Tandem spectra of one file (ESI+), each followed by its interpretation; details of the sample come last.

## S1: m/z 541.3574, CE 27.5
69.0705 44 C5H9+
81.0704 100 C6H9+
85.0653 42 C5H9O+
93.0702 57 C7H9+
95.0859 63 C7H11+
107.0859 35 C8H11+
109.1013 48 C8H13+
111.0806 26 C7H11O+
121.1013 35 C9H13+
123.1169 41 C9H15+
149.1323 27 C11H17+
239.2001 31 C15H27O2+
289.2518 26
307.2625 71
Call: Ion formula probably C26H53O11+.

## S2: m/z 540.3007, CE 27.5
81.0704 25 C6H9+
93.0702 34 C7H9+
105.0701 27 C8H9+
109.0285 28 C6H5O2+
121.0649 44 C8H9O+
127.0389 32 C6H7O3+
147.1166 40 C11H15+
175.1115 29 C12H15O+
193.1223 28 C12H17O2+
217.1219 65 C14H17O2+
235.1325 71 C14H19O3+
253.1432 100 C14H21O4+
271.1532 24
397.1842 29
Call: Ion formula probably C24H46NO12+.

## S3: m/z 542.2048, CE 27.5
91.0546 6 C7H7+
105.0702 17 C8H9+
121.0649 6 C8H9O+
133.0647 18 C9H9O+
137.0595 11 C8H9O2+
149.0595 11 C9H9O2+
150.0674 10 C9H10O2+•
165.0909 13 C10H13O2+
167.0702 10 C9H11O3+
177.0546 6 C10H9O3+
193.0858 53 C11H13O3+
209.0806 38 C11H13O4+
211.0962 100 C11H15O4+
223.0423 8 C11H11O3S+
Call: Ion formula probably C25H36NO10S+.

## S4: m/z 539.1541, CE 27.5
91.0547 13 C7H7+
119.0493 28 C8H7O+
147.0439 100 C9H7O2+
Call: Ion formula probably C28H27O11+.

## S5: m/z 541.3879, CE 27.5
55.0550 19 C4H7+
67.0549 63 C5H7+
79.0548 71 C6H7+
81.0704 53 C6H9+
91.0546 54 C7H7+
93.0703 66 C7H9+
95.0859 35 C7H11+
105.0701 36 C8H9+
107.0858 24 C8H11+
119.0856 22 C9H11+
147.1166 25 C11H15+
171.1166 19 C13H15+
207.1376 23 C13H19O2+
541.3882 100 precursor
Call: Ion formula probably C34H53O5+.

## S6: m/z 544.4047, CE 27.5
57.0707 30 C4H9+
67.0550 11 C5H7+
69.0706 11 C5H9+
71.0862 45 C5H11+
73.0655 9 C4H9O+
79.0548 8 C6H7+
81.0705 10 C6H9+
89.0602 100 C4H9O2+
93.0704 8 C7H9+
133.0859 50 C6H13O3+
177.1120 24 C8H17O4+
201.1846 18 C12H25O2+
245.2108 10 C14H29O3+
527.3784 17 C26H55O10+ (NH3 lost)
Call: [M+NH4]+ of C26H54O10; best candidate, uncertain: CCCCCCCCOCCOCCOCCOCCOCCOCCOCCOCCOCCO. Likely class: Organooxygen compounds.
Structure candidates for C26H54O10 [M+NH4]+, most likely first: 0.55 CCCCCCCCOCCOCCOCCOCCOCCOCCOCCOCCOCCO; 0.07 CCCCC(CC)COCCOCCOCCOCCOCCOCCOCCOCCOCCO; 0.38 other

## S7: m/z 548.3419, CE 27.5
67.0549 20 C5H7+
79.0548 20 C6H7+
81.0341 81 C5H5O+
81.0704 29 C6H9+
83.0861 21 C6H11+
91.0547 27 C7H7+
95.0495 30 C6H7O+
105.0701 25 C8H9+
119.0856 20 C9H11+
193.1222 31 C12H17O2+
267.1587 100 C15H23O4+
285.1696 21 C15H25O5+
459.2737 45 C27H39O6+ (H11NO4 lost)
477.2835 42 C27H41O7+ (H9NO3 lost)
Call: Ion C27H50NO10+, likely [M+NH4]+ of C27H46O10; structure open.

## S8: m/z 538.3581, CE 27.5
69.0706 40 C5H9+
81.0704 99 C6H9+
93.0703 68 C7H9+
95.0496 36 C6H7O+
95.0859 60 C7H11+
105.0701 33 C8H9+
107.0858 38 C8H11+
121.1013 36 C9H13+
123.1169 41 C9H15+
147.1167 33 C11H15+
167.0701 100 C9H11O3+
287.2365 37 C20H31O+
305.2469 96
323.2574 42
Call: Ion C26H52NO10+, likely [M+NH4]+ of C26H48O10; structure open.

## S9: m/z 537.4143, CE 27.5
57.0706 43 C4H9+
67.0549 57 C5H7+
71.0862 29 C5H11+
79.0548 63 C6H7+
81.0704 45 C6H9+
91.0547 53 C7H7+
93.0703 65 C7H9+
95.0859 36 C7H11+
105.0702 31 C8H9+
147.1166 31 C11H15+
207.1380 29 C13H19O2+
281.1743 53 C16H25O4+
313.2732 68 C19H37O3+
519.4037 100 C32H55O5+ (H2O lost)
Call: Ion formula probably C32H57O6+.

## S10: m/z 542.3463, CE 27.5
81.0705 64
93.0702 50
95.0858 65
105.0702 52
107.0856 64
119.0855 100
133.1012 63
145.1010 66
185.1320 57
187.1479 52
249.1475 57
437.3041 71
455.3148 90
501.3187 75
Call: Fragments with one fitting formula: 145.1010 C11H13+, 133.1012 C10H13+, 119.0855 C9H11+, 107.0856 C8H11+, 105.0702 C8H9+, 95.0858 C7H11+, 93.0702 C7H9+, 81.0705 C6H9+.

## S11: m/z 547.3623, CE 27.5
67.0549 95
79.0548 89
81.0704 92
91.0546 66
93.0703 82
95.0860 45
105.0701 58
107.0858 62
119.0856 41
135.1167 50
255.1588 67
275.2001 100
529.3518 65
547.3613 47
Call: Losses from the precursor: H2O to 529.3518. Fragments with one fitting formula: 135.1167 C10H15+, 119.0856 C9H11+, 107.0858 C8H11+, 105.0701 C8H9+, 95.0860 C7H11+, 93.0703 C7H9+, 91.0546 C7H7+, 81.0704 C6H9+, 79.0548 C6H7+. Commonly read as 91.0546 (benzyl or tropylium), though other structures fit.

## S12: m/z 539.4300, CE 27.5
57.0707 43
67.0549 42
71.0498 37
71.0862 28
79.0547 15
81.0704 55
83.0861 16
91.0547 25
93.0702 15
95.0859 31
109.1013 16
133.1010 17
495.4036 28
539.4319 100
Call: Fragments with one fitting formula: 133.1010 C10H13+, 109.1013 C8H13+, 95.0859 C7H11+, 93.0702 C7H9+, 91.0547 C7H7+, 83.0861 C6H11+, 81.0704 C6H9+, 79.0547 C6H7+. Commonly read as 91.0547 (benzyl or tropylium), though other structures fit.

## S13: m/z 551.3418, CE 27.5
81.0705 79 C6H9+
93.0704 57 C7H9+
95.0859 45 C7H11+
107.0858 58 C8H11+
109.1015 54 C8H13+
121.1013 46 C9H13+
123.1169 36 C9H15+
133.1011 34 C10H13+
135.1167 44 C10H15+
137.0597 40 C8H9O2+
167.0703 60 C9H11O3+
317.2473 54
335.2577 100
353.2680 71 C21H37O4+
Call: Ion formula probably C27H51O11+.

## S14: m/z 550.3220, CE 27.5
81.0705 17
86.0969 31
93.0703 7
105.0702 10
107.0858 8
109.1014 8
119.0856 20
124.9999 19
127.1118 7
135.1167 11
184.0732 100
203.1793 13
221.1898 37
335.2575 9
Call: Fragments with one fitting formula: 135.1167 C10H15+, 127.1118 C8H15O+, 119.0856 C9H11+, 109.1014 C8H13+, 107.0858 C8H11+, 105.0702 C8H9+, 93.0703 C7H9+, 86.0969 C5H12N+, 81.0705 C6H9+.

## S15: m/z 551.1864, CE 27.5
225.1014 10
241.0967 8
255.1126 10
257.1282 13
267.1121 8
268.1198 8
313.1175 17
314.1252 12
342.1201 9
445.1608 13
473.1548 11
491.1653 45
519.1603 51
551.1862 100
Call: Losses from the precursor: CH4O to 519.1603, C2H4O2 to 491.1653. Ranked ion formulas (unconfirmed): C17H35N4O14S+ (score 0.17, explains 100%).

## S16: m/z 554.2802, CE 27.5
81.0704 39 C6H9+
85.0289 23 C4H5O2+
93.0703 50 C7H9+
95.0859 34 C7H11+
105.0701 28 C8H9+
107.0857 39 C8H11+
121.0650 39 C8H9O+
121.1012 34 C9H13+
147.1168 42 C11H15+
177.1636 34 C13H21+
195.1740 27 C13H23O+
217.1220 54 C14H17O2+
235.1327 74 C14H19O3+
253.1432 100 C14H21O4+
Call: Ion formula probably C24H44NO13+.

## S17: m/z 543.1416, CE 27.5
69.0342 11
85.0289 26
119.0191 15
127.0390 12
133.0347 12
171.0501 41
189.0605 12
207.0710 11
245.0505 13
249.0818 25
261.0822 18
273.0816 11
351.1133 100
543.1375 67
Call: Fragments with one fitting formula: 127.0390 C6H7O3+, 85.0289 C4H5O2+.

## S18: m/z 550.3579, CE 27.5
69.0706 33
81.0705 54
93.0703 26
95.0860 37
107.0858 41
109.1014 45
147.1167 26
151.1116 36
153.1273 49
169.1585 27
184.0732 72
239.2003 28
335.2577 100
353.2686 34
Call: Fragments with one fitting formula: 169.1585 C11H21O+, 153.1273 C10H17O+, 151.1116 C10H15O+, 147.1167 C11H15+, 109.1014 C8H13+, 107.0858 C8H11+, 95.0860 C7H11+, 93.0703 C7H9+, 81.0705 C6H9+.

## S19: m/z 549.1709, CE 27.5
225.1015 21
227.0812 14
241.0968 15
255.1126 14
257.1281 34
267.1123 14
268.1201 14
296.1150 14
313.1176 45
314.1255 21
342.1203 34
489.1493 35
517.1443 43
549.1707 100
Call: No annotation.

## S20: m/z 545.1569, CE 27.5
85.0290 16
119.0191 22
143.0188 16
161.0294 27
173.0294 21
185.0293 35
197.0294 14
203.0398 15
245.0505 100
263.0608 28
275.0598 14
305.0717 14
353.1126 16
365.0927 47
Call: Fragments with one fitting formula: 85.0290 C4H5O2+.

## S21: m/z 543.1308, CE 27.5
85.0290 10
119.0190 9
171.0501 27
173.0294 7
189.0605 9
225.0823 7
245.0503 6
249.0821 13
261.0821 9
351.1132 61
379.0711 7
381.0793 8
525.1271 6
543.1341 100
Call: Losses from the precursor: C6H10O5 to 381.0793. Fragments with one fitting formula: 85.0290 C4H5O2+.

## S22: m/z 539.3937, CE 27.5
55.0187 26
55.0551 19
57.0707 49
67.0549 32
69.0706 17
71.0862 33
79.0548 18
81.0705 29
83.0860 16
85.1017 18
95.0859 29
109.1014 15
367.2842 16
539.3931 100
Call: Fragments with one fitting formula: 109.1014 C8H13+, 95.0859 C7H11+, 85.1017 C6H13+, 83.0860 C6H11+, 81.0705 C6H9+, 79.0548 C6H7+.

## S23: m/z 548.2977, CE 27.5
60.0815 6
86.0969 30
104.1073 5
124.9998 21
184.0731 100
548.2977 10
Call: Ranked ion formulas (unconfirmed): C26H47NO9P+ (score 0.81, explains 85%); C31H43NNaO6+ (score 0.12, explains 85%). If right, neutral C26H46NO9P, [M+H]+. Under C26H47NO9P+: fragment formulas: 184.0731 C5H15NO4P+, 124.9998 C2H6O4P+, 104.1073 C5H14NO+, 86.0969 C5H12N+, 60.0815 C3H10N+.

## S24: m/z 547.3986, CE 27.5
67.0550 82 C5H7+
79.0548 45 C6H7+
81.0704 100 C6H9+
91.0547 34 C7H7+
93.0703 71 C7H9+
95.0859 60 C7H11+
105.0701 30 C8H9+
107.0859 40 C8H11+
109.1014 26 C8H13+
121.1012 33 C9H13+
269.1744 40 C15H25O4+
335.2575 26 C21H35O3+
529.3883 81 C33H53O5+ (H2O lost)
547.3989 46 precursor
Call: Ion formula probably C33H55O6+.

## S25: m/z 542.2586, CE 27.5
71.0499 41 C4H7O+
81.0705 22 C6H9+
85.0290 48 C4H5O2+
103.0544 22 C8H7+
110.0604 30
131.0491 39 C9H7O+
137.0596 75 C8H9O2+
151.0752 24 C9H11O2+
161.0599 28 C10H9O2+
163.0752 100 C10H11O2+
177.0907 31 C11H13O2+
189.0904 21 C12H13O2+
207.1014 31 C12H15O3+
331.1528 27
Call: Ion formula probably C26H40NO11+.

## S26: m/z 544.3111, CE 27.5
55.0550 26 C4H7+
67.0550 28 C5H7+
79.0548 26 C6H7+
81.0341 58 C5H5O+
81.0705 36 C6H9+
83.0861 31 C6H11+
91.0547 43 C7H7+
105.0702 30 C8H9+
133.1012 42 C10H13+
193.1222 41 C12H17O2+
211.1327 71 C12H19O3+
285.1693 62 C15H25O5+
299.1486 100 C15H23O6+
509.2741 75 C27H41O9+ (H2O + NH3 lost)
Call: Ion formula probably C27H46NO10+.

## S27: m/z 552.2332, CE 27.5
137.0595 6 C8H9O2+
138.0911 7 C8H12NO+
166.0862 8 C9H12NO2+
265.0969 6 C16H13N2O2+
279.1124 8 C17H15N2O2+
283.1076 5 C16H15N2O3+
327.1335 7 C18H19N2O4+
335.1017 7
339.1335 44 C19H19N2O4+
355.1283 11 C19H19N2O5+
367.1283 26 C20H19N2O5+
488.1814 11 C27H26N3O6+ (C2H8O2 lost)
520.2074 100 C28H30N3O7+ (CH4O lost)
552.2333 10 precursor
Call: Ion C29H34N3O8+, likely [M+H]+ of C29H33N3O8; structure open. Likely class: Tetrapyrroles and derivatives.

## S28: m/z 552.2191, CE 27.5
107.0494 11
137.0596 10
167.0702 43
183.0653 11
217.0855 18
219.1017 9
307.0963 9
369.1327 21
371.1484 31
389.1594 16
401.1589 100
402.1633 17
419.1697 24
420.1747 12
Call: Fragments with one fitting formula: 107.0494 C7H7O+.

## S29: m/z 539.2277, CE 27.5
81.0705 36 C6H9+
91.0546 22 C7H7+
93.0704 21 C7H9+
105.0702 23 C8H9+
137.0596 100 C8H9O2+
147.1168 26 C11H15+
151.0752 37 C9H11O2+
161.0597 50 C10H9O2+
167.0703 89 C9H11O3+
175.0753 32 C11H11O2+
189.0909 24 C12H13O2+
297.1123 21 C18H17O4+
311.1275 18 C19H19O4+
355.1523 27
Call: Ion formula probably C30H35O9+.

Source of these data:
Study organism: Quercus aliena var. acutiserrata
MS platform: Q Exactive
Dataset: Reference metabolome of Quercus aliena var. acutiserrata, several tissues, redundant spectra removed
